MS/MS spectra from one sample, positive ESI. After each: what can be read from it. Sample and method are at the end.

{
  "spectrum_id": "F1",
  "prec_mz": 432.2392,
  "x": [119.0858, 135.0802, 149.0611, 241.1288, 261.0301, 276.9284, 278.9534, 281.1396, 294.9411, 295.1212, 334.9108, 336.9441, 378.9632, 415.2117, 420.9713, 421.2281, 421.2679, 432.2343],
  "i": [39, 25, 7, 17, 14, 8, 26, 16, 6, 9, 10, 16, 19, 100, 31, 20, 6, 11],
  "label": ["C9H11+", "C9H11O+", "", "", "", "", "", "C15H21O5+", "", "", "", "", "", "C24H31O6+ (loss of NH3)", "", "", "", "C24H34NO6+ (precursor)"]
}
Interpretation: Tentative composition C24H34NO6+. The call may need more than this one scan. Elutes at 0.7 min.

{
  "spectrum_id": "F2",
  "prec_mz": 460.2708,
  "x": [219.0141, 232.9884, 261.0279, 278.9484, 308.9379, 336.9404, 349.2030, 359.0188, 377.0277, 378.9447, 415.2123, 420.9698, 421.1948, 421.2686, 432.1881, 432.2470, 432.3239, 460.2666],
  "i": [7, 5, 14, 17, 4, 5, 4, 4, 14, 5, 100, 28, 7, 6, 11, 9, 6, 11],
  "label": ["", "", "", "", "", "", "C21H25N4O+", "", "", "", "C25H27N4O2+ (loss of C2H7N)", "", "", "", "", "", "", "C27H34N5O2+ (precursor)"]
}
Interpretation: Tentative composition C27H34N5O2+. Elutes at 0.7 min.

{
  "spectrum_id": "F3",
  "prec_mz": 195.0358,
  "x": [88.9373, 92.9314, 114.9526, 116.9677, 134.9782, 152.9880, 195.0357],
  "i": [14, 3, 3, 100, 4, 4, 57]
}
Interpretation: Reads as inorganic or metal-containing ion. Elutes at 0.7 min.

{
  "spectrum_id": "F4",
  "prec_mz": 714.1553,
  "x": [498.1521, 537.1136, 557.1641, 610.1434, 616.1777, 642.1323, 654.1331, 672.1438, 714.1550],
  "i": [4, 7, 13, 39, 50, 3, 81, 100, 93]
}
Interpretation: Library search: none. No confident formula. Mass differences fit C2H2O to 672.1438, C2H4O2 to 654.1331, H3PO4 to 616.1777. Elutes at 0.9 min.

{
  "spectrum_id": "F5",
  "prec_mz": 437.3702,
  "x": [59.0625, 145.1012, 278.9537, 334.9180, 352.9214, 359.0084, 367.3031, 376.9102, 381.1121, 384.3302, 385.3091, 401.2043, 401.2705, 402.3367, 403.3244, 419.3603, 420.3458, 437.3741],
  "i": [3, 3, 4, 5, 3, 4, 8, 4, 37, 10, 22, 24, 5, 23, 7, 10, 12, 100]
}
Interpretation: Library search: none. No confident formula. Mass differences fit H2O to 419.3603. Low-mass fragments fit 145.1012 C11H13+. Elutes at 1.0 min.

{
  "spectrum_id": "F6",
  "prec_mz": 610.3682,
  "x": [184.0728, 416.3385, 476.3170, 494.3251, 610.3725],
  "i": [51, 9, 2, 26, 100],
  "label": ["C5H15NO4P+", "C23H46NO5+", "", "C24H49NO7P+", "C29H57NO10P+ (precursor)"]
}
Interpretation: Tentatively the lipid PC 21:1;O2 (C29H56NO10P, [M+H]+). A better scan would help confirm this. Elutes at 1.1 min.

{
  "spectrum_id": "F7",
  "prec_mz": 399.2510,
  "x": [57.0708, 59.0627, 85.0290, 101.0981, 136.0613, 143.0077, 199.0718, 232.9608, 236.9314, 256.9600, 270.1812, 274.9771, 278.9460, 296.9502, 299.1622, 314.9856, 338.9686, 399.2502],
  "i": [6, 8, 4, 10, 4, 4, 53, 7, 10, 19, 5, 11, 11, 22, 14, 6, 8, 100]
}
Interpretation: Ion formula C18H40O7P+; adduct and structure open. Elutes at 1.2 min.

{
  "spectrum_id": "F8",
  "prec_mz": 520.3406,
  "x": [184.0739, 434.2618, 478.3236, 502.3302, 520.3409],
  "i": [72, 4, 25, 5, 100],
  "label": ["C5H15NO4P+", "", "", "C26H49NO6P+ (loss of H2O)", "C26H51NO7P+ (precursor)"]
}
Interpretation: Likely formula C26H50NO7P ([M+H]+, ion C26H51NO7P+). Elutes at 1.3 min.

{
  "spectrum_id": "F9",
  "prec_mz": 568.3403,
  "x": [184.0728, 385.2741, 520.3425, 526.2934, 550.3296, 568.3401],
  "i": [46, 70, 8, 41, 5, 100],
  "label": ["C5H15NO4P+", "C25H37O3+", "", "C27H45NO7P+ (loss of C3H6)", "C30H49NO6P+ (loss of H2O)", "C30H51NO7P+ (precursor)"]
}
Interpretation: Likely the lipid LPC 22:6 (C30H50NO7P, [M+H]+). Elutes at 1.3 min.

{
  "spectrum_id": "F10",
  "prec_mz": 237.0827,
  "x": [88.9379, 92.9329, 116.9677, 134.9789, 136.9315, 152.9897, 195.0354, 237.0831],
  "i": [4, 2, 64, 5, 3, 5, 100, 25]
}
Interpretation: Likely calcium adduct ion: CaC8H21O3S+. Elutes at 1.3 min.

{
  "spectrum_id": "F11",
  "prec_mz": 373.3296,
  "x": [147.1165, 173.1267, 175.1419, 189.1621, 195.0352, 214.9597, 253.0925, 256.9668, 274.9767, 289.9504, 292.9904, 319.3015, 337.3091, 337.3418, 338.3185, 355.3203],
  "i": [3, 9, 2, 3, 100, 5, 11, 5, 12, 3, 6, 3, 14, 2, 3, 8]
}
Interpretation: Tentative composition C22H45O4+. A better scan would help confirm this. Some main peaks are unassigned, so the spectrum may be mixed. Elutes at 1.3 min.

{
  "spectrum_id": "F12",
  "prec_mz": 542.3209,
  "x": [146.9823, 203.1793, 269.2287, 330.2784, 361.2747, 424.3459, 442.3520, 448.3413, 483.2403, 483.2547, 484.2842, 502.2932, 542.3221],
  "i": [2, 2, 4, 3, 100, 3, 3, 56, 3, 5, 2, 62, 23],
  "label": ["", "", "", "", "C23H37O3+", "", "", "C25H47NNaO4+ (loss of CH3O3P)", "", "", "", "", "C26H50NNaO7P+ (precursor)"]
}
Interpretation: Likely formula C26H50NO7P ([M+Na]+, ion C26H50NNaO7P+). Likely class: Glycerophospholipids. A better scan would help confirm this. Elutes at 1.3 min.

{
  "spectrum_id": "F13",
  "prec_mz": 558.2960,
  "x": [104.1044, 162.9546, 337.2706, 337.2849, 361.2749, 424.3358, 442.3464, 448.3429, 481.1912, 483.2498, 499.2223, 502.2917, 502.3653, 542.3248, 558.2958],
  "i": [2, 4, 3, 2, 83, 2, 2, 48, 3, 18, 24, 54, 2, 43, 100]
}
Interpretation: Ion formula C26H50KNO7P+; adduct and structure open. This ion alone may not settle the call. Elutes at 1.3 min.

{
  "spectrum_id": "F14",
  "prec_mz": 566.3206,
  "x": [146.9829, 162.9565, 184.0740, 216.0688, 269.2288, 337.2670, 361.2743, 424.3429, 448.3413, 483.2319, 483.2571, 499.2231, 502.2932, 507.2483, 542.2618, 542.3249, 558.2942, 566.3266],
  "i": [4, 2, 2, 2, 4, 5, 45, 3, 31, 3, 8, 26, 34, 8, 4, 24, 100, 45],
  "label": ["", "", "", "", "", "", "C23H37O3+", "", "", "", "", "", "", "C25H41NaO7P+ (loss of C3H9N)", "", "", "", "C28H50NNaO7P+ (precursor)"]
}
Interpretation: Ion formula C28H50NNaO7P+; adduct and structure open. Likely class: Glycerophospholipids. A better scan would help confirm this. Elutes at 1.3 min.

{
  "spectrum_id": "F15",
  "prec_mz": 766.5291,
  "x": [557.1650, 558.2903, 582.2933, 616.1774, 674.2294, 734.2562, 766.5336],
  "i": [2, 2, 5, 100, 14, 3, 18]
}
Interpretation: Tentative composition C39H76NO13+. A better scan would help confirm this. Some main peaks are unassigned, so the spectrum may be mixed. Elutes at 1.3 min.

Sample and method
Organism: Rattus norvegicus
Preparation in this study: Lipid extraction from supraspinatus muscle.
Sample: material: supraspinatus muscle; setting: right shoulder; health: rotator cuff tear; time: 30 days after surgery
Title: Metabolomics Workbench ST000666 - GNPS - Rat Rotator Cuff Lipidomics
